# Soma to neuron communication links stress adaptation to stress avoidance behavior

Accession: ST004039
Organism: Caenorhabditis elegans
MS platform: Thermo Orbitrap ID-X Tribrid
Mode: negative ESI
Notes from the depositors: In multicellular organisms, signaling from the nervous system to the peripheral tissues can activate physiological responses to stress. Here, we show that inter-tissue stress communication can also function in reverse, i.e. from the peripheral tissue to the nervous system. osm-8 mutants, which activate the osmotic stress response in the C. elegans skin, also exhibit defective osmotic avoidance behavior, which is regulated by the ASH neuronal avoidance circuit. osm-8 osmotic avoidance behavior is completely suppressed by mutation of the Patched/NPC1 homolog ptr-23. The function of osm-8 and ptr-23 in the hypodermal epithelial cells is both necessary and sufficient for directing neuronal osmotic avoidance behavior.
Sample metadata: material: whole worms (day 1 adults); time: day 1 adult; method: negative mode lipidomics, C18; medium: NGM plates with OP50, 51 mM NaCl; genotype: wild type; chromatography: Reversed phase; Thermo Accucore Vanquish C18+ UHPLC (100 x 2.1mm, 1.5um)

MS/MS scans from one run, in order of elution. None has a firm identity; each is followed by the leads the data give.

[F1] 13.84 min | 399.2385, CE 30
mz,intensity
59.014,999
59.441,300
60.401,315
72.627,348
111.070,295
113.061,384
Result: Tentative composition C21H35O7-. The spectrum may be mixed.
Annotated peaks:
59.014: C2H3O2-
113.061: C6H9O2-

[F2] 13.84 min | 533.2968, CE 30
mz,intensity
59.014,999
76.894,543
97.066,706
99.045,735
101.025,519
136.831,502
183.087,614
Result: Tentative composition C26H45O11-. Another ion of the same compound would help confirm this. The spectrum may be mixed.
Annotated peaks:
59.014: C2H3O2-
97.066: C6H9O-
99.045: C5H7O2-
101.025: C4H5O3-
183.087: C6H15O6-

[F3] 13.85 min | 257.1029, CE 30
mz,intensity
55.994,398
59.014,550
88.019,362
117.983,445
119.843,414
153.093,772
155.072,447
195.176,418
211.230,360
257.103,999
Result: The ion is C12H17O6-. This scan alone may not settle the call. The spectrum may be mixed.

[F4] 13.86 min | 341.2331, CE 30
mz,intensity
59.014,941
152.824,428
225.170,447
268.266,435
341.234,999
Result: Tentative composition C19H33O5-. The spectrum may be mixed.

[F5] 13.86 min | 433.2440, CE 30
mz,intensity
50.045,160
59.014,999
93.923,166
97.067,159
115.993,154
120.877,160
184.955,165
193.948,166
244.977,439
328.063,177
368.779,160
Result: Tentative composition C21H37O9-. Another ion of the same compound would help confirm this. Some main peaks are unassigned, so the spectrum may be mixed. The spectrum may be mixed.

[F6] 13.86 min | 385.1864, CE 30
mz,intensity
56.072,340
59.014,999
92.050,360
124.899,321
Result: Tentative composition C19H29O8-. The spectrum may be mixed.

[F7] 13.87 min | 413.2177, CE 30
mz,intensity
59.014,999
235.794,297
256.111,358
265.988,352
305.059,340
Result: Tentative composition C21H33O8-. Some main peaks are unassigned, so the spectrum may be mixed. The spectrum may be mixed.

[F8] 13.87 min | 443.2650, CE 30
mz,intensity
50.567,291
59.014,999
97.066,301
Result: Tentative composition C23H39O8-. Another ion of the same compound would help confirm this. The spectrum may be mixed.
Annotated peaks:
59.014: C2H3O2-
97.066: C6H9O-
